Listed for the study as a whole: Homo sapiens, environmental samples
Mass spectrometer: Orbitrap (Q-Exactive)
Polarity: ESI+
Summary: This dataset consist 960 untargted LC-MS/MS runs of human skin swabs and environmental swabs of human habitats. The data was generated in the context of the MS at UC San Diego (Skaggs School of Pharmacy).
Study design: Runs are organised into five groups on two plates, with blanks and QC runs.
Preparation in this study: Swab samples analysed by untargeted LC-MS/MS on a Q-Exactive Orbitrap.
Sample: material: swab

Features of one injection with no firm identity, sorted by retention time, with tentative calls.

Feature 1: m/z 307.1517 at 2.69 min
95.050 6 C6H7O+
99.044 14 C5H7O2+
109.065 9 C7H9O+
123.081 9
125.096 6
135.080 5
149.096 6
163.112 6 C11H15O+
205.122 6 C13H17O2+
307.151 100 precursor
Interpretation: Ion C15H24NaO5+, likely [M+Na]+ of C15H24O5; structure open.

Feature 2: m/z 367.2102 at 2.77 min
99.044 12 C5H7O2+
107.086 5 C8H11+
109.065 7 C7H9O+
123.081 6
125.096 6
149.096 5
165.091 6 C10H13O2+
223.131 5 C11H20NaO3+
349.199 11 C18H30NaO5+
367.209 100 precursor
Interpretation: Tentative composition C18H32NaO6+.

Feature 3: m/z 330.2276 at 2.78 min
137.060 54 C8H9O2+
151.075 91 C9H11O2+
155.107 100 C9H15O2+
189.091 33
209.117 32
227.107 30
255.101 29
267.159 51 C15H23O4+
287.127 35
315.086 43
Interpretation: Ion C17H32NO5+, likely [M+NH4]+ of C17H28O5; structure open. A better scan would help confirm this.

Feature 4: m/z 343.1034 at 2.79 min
81.034 6 C5H5O+
137.060 7 C8H9O2+
140.047 6
155.070 6 C8H11O3+
163.075 7 C10H11O2+
177.091 11 C11H13O2+
181.049 100 C9H9O4+
182.053 12
191.034 7 C10H7O4+
325.092 6 C15H17O8+
Interpretation: Tentative composition C15H19O9+. A better scan would help confirm this.
Candidates, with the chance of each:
COc1cc(C(=O)OCC2OC(O)C(O)C(O)C2O)cc(OC)c1O as [M+H-H2O]+ 0.31
COc1cc2cc(OC)c1OC1OC(COC2=O)C(O)C(O)C1O as [M+H]+ 0.05
Benzoic acid + 1O, 2MeO, O-Hex, COc1cc(C(=O)OC2OC(CO)C(O)C(O)C2O)cc(OC)c1O as [M+H-H2O]+ 0.03
none of these 0.61

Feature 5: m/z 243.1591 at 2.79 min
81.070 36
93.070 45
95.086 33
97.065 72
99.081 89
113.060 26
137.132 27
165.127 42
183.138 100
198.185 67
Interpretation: Mass differences fit C2H4O2 to 183.138. Fragments with one fitting formula: 165.127 C11H17O+, 137.132 C10H17+, 113.060 C6H9O2+, 99.081 C6H11O+, 97.065 C6H9O+, 95.086 C7H11+, 93.070 C7H9+, 81.070 C6H9+.

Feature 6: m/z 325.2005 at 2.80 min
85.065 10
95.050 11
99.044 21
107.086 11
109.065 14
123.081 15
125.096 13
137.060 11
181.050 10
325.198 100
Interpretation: Tentative formulas, best first: C18H29O5+ (score 0.84, explains 100%). Under C18H29O5+: main product ions: 181.050 C9H9O4+, 137.060 C8H9O2+, 109.065 C7H9O+, 107.086 C8H11+, 99.044 C5H7O2+, 95.050 C6H7O+, 85.065 C5H9O+.

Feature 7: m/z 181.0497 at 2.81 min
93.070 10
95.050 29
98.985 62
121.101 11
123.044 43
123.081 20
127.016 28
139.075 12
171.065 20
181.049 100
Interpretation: Ion formula C9H9O4+; adduct and structure open.

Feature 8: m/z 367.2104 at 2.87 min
95.050 4 C6H7O+
99.044 7 C5H7O2+
107.086 4 C8H11+
109.065 5 C7H9O+
123.081 4
125.096 4
135.080 4
165.091 4 C10H13O2+
349.199 16 C18H30NaO5+
367.209 100 precursor
Interpretation: Tentative composition C18H32NaO6+.

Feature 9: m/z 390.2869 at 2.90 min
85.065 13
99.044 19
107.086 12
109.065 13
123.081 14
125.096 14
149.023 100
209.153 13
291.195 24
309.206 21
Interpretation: Fragments with one fitting formula: 109.065 C7H9O+, 107.086 C8H11+, 99.044 C5H7O2+, 85.065 C5H9O+.

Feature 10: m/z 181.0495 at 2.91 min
85.029 6 C4H5O2+
95.050 8 C6H7O+
97.065 4 C6H9O+
100.076 4
110.036 5 C6H6O2+•
123.044 5 C7H7O2+
125.060 4 C7H9O2+
156.138 11
171.065 19
181.049 100 precursor
Interpretation: Ion formula C9H9O4+; adduct and structure open. May be an in-source fragment.

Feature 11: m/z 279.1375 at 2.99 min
107.049 11 C7H7O+
199.075 16 C13H11O2+
211.075 32 C14H11O2+
223.075 25 C15H11O2+
225.091 41 C15H13O2+
237.091 38 C16H13O2+
238.095 12
251.106 15 C17H15O2+
261.127 19 C19H17O+
279.137 100 precursor
Interpretation: Ion C19H19O2+, likely [M+H]+ of C19H18O2; structure open.
Candidates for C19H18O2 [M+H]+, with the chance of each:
Oc1ccc2cc1-c1cc(ccc1O)CCC=CC=CC2 0.21
Oc1ccc2cc1Oc1ccc(cc1)CCC=CC=CC2 0.08
none of these 0.71

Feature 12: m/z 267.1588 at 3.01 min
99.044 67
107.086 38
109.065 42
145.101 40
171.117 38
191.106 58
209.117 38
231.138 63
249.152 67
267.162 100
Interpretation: Mass differences fit 2 H2O to 231.138. Fragments with one fitting formula: 145.101 C11H13+, 109.065 C7H9O+, 107.086 C8H11+, 99.044 C5H7O2+.

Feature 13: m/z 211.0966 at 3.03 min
95.050 6 C6H7O+
105.034 60 C7H5O+ benzoyl
106.037 5
107.086 4 C8H11+
149.060 100 C9H9O2+
150.063 12
153.091 6 C9H13O2+
Interpretation: Likely 2-(2-Hydroxyethoxy)ethyl benzoate, O=C(OCCOCCO)c1ccccc1 (C11H14O4, [M+H]+).
Candidates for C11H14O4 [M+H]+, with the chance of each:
2-(2-Hydroxyethoxy)ethyl benzoate, O=C(OCCOCCO)c1ccccc1 0.74
none of these 0.26

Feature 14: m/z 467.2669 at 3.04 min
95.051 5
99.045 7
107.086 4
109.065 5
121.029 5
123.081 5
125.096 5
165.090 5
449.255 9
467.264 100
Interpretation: Mass differences fit H2O to 449.255. Fragments with one fitting formula: 109.065 C7H9O+, 107.086 C8H11+, 99.045 C5H7O2+.

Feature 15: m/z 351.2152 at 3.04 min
99.045 4 C5H7O2+
102.055 11
109.029 3 C6H5O2+
109.065 4 C7H9O+
117.091 6 C6H13O2+
123.081 3
235.094 5 C11H16NaO4+
293.177 4
333.210 5
351.214 100 precursor
Interpretation: Ion C18H32NaO5+, likely [M+Na]+ of C18H32O5; structure open. A better scan would help confirm this.

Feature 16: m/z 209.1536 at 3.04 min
95.050 13 C6H7O+
99.044 19 C5H7O2+
105.034 52 C7H5O+
109.065 16 C7H9O+
133.101 14
145.101 12 C11H13+
149.060 100
151.112 12 C10H15O+
153.091 17 C9H13O2+
191.106 15
Interpretation: Ion C13H21O2+, likely [M+H]+ of C13H20O2; structure open.
Candidates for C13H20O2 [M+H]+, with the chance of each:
CC(=O)C=CC12OC1(C)CCCC2(C)C 0.06
hydroxy-beta-ionone, CC(=O)C=CC1=C(C)CC(O)CC1(C)C 0.04
none of these 0.90

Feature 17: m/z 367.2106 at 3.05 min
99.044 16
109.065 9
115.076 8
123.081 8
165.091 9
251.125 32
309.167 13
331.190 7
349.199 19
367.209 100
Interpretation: Reads as magnesium adduct ion (MgC16H36O5Cl+).

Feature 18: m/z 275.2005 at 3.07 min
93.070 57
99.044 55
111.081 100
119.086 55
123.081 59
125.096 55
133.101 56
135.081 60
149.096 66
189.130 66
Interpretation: Fragments with one fitting formula: 119.086 C9H11+, 111.081 C7H11O+, 99.044 C5H7O2+, 93.070 C7H9+.

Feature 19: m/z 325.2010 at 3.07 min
99.044 100 C5H7O2+
107.086 54 C8H11+
109.065 57 C7H9O+
123.081 53
125.096 66
127.075 47 C7H11O2+
135.080 37
205.122 40 C13H17O2+
307.195 37
325.204 40 precursor
Interpretation: Ion C18H29O5+, likely [M+H]+ of C18H28O5; structure open.
Candidates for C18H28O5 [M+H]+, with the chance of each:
Hymeglusin, CC(=CC(=O)O)C=C(C)CC(C)CCCCC1OC(=O)C1CO 0.09
CC12CC3OCCCC3OC1CC1OC3CCCOC3CC1O2 0.05
none of these 0.86

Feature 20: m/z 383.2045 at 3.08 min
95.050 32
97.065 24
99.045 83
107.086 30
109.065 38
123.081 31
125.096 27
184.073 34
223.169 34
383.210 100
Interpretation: Fragments with one fitting formula: 109.065 C7H9O+, 107.086 C8H11+, 99.045 C5H7O2+, 97.065 C6H9O+, 95.050 C6H7O+. Tentative formulas, best first: C20H31O7+ (score 0.09, explains 87%).

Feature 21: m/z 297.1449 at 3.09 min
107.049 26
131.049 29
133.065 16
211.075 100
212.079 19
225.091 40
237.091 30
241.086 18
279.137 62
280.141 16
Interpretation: Fragments with one fitting formula: 107.049 C7H7O+.

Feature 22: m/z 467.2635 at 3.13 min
95.050 5 C6H7O+
99.044 7 C5H7O2+
109.065 5 C7H9O+
125.096 5
251.125 7 C12H20NaO4+
309.167 5 C15H26NaO5+
351.178 7 C17H28NaO6+
409.220 5 C20H34NaO7+
449.253 10 C23H38NaO7+
467.263 100 precursor
Interpretation: Tentative composition C23H40NaO8+. A better scan would help confirm this.

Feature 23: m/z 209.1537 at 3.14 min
99.044 26 C5H7O2+
99.081 16 C6H11O+
105.034 26 C7H5O+
107.086 15 C8H11+
109.065 16 C7H9O+
109.101 18 C8H13+
149.060 51
153.091 25 C9H13O2+
165.127 100 C11H17O+
209.153 53 precursor
Interpretation: Ion C13H21O2+, likely [M+H]+ of C13H20O2; structure open.

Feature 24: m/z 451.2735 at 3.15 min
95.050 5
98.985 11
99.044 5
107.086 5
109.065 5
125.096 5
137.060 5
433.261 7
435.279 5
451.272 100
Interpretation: Fragments with one fitting formula: 109.065 C7H9O+, 107.086 C8H11+, 99.044 C5H7O2+, 95.050 C6H7O+.

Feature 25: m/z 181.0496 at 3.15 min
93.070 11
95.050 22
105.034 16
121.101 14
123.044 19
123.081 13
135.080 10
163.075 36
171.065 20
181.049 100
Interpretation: Ion formula C9H9O4+; adduct and structure open.

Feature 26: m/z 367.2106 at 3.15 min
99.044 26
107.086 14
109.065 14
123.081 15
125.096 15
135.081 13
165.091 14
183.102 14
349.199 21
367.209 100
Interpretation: Mass differences fit H2O to 349.199. Fragments with one fitting formula: 109.065 C7H9O+, 107.086 C8H11+, 99.044 C5H7O2+.

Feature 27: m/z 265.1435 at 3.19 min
85.065 51 C5H9O+
93.070 60 C7H9+
98.985 88
99.044 87 C5H7O2+
165.091 66 C10H13O2+
175.050 59
193.061 100
210.087 68
247.133 54 C15H19O3+
265.143 96 precursor
Interpretation: Ion formula C15H21O4+; adduct and structure open.

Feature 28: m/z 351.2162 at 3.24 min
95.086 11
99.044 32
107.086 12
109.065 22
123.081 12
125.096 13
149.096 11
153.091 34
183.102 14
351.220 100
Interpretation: Tentative formulas, best first: C20H31O5+ (score 0.69, explains 87%). Under C20H31O5+: main product ions: 183.102 C10H15O3+, 153.091 C9H13O2+, 109.065 C7H9O+, 107.086 C8H11+, 99.044 C5H7O2+, 95.086 C7H11+.

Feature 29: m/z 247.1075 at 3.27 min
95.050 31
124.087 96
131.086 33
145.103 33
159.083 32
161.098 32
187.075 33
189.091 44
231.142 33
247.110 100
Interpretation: Fragments with one fitting formula: 131.086 C10H11+, 124.087 C6H10N3+, 95.050 C6H7O+.

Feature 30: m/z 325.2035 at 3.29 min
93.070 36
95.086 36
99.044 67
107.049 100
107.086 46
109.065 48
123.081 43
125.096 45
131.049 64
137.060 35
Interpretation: Fragments with one fitting formula: 109.065 C7H9O+, 107.086 C8H11+, 107.049 C7H7O+, 99.044 C5H7O2+, 95.086 C7H11+, 93.070 C7H9+. Tentative formulas, best first: C17H30N2O2P+ (score 0.20, explains 100%); C15H33O5S+ (score 0.14, explains 96%).

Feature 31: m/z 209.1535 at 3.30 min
98.985 67
99.044 33 C5H7O2+
105.034 42 C7H5O+
107.086 45 C8H11+
109.101 58 C8H13+
133.101 56
135.117 49 C10H15+
149.060 100
151.112 39 C10H15O+
209.153 47 precursor
Interpretation: Ion formula C13H21O2+; adduct and structure open.

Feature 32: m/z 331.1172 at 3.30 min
109.065 30 C7H9O+
125.060 24 C7H9O2+
125.096 35
131.049 24 C9H7O+
137.060 39 C8H9O2+
167.070 28 C9H11O3+
189.112 31
279.195 47
315.086 24 C17H15O6+
331.117 100 precursor
Interpretation: Tentative composition C18H19O6+. A better scan would help confirm this.

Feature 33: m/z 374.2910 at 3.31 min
107.086 29 C8H11+
127.112 23 C8H15O+
155.107 24 C9H15O2+
175.148 22 C13H19+
193.159 47 C13H21O+
211.169 77 C13H23O2+
275.200 23 C18H27O2+
293.211 57 C18H29O3+
311.221 100 C18H31O4+
312.224 25
Interpretation: Tentative composition C20H40NO5+. A better scan would help confirm this.

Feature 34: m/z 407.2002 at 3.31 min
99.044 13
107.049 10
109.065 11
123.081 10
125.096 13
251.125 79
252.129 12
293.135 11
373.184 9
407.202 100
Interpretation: Fragments with one fitting formula: 109.065 C7H9O+, 107.049 C7H7O+, 99.044 C5H7O2+.
